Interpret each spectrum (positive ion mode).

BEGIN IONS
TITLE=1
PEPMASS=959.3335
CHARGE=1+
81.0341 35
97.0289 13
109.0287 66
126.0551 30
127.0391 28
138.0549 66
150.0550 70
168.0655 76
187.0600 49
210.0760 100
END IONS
By mass alone: 168.0655 C8H10NO3+, 150.0550 C8H8NO2+, 109.0287 C6H5O2+. RT = 229 s

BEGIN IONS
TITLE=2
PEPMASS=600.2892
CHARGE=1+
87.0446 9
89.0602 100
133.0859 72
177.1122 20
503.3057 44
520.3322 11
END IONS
Tentatively O=S(=O)(O)OCCOCCOCCOCCOCCOCCOCCOCCOCCOCCOCCO (C22H46O15S, [M+NH4]+). Confidence 0.67. RT = 233 s.
Candidates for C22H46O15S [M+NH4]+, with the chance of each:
  O=S(=O)(O)OCCOCCOCCOCCOCCOCCOCCOCCOCCOCCOCCO, p=67%
  none of these, p=33%

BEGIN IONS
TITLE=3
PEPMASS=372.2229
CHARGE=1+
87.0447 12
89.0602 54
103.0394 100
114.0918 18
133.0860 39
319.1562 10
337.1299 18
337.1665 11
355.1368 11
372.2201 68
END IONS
By mass alone: 133.0860 C6H13O3+, 103.0394 C4H7O3+, 89.0602 C4H9O2+. Often a marker: 133.0860 (polyethylene glycol unit), 89.0602 (polyethylene glycol unit); isomers are possible. Ranked ion formulas (unconfirmed): C15H34NO9+ (score 0.52, explains 60%). RT = 230 s

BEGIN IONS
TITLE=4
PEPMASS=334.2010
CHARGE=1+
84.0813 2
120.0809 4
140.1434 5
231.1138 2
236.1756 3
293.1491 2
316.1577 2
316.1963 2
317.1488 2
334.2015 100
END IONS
Tentative composition C19H28NO4+. Confidence 0.67. RT = 226 s

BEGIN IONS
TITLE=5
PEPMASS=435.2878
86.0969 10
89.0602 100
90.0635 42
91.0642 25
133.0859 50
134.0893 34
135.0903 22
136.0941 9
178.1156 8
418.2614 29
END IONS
By mass alone: 133.0859 C6H13O3+, 89.0602 C4H9O2+, 86.0969 C5H12N+. Often a marker: 133.0859 (polyethylene glycol unit), 89.0602 (polyethylene glycol unit); isomers are possible. RT = 229 s

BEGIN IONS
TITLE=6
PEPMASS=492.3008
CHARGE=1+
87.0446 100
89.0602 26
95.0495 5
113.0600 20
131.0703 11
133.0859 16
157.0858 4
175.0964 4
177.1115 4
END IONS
Assigned ions: 113.0600 C6H9O2+, 89.0602 C4H9O2+, 87.0446 C4H7O2+. [M+NH4]+ of C20H42O12; a weak lead is OCCOCCOCCOCCOCCOOCCOCCOCCOCCOCCO or something close to it. Likely class: Organooxygen compounds. Confidence 0.52. RT = 227 s.
Candidates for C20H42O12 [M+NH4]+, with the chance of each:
  OCCOCCOCCOCCOCCOOCCOCCOCCOCCOCCO, p=20%
  none of these, p=80%

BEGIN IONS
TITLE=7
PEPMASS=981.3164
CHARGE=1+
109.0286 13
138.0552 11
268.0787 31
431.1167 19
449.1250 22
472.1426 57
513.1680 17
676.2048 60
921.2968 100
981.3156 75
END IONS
Neutral losses: C2H4O2 to 921.2968. By mass alone: 138.0552 C7H8NO2+, 109.0286 C6H5O2+. RT = 225 s

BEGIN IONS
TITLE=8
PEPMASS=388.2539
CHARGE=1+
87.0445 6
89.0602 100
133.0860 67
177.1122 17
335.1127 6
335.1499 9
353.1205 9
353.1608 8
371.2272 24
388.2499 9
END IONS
Likely Octaethylene glycol, OCCOCCOCCOCCOCCOCCOCCOCCO (C16H34O9, [M+NH4]+). Likely class: Organooxygen compounds. Confidence 0.88. RT = 228 s.
Candidates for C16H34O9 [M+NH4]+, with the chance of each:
  Octaethylene glycol, OCCOCCOCCOCCOCCOCCOCCOCCO, p=88%
  none of these, p=12%

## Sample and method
Source given for the study: environmental samples
Acquired on: Q Exactive
Preparation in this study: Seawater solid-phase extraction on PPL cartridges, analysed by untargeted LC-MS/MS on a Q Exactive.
Study design: Coastal seawater samples from Algoa Bay, South Africa, collected in 2019, were extracted and profiled by untargeted LC-MS/MS to characterise dissolved organic matter. Runs include DOM samples, Green and Salty sample groups, blanks and pooled QCs.
Material: coastal sea water DOM
Extract: PPL solid-phase extraction
Study: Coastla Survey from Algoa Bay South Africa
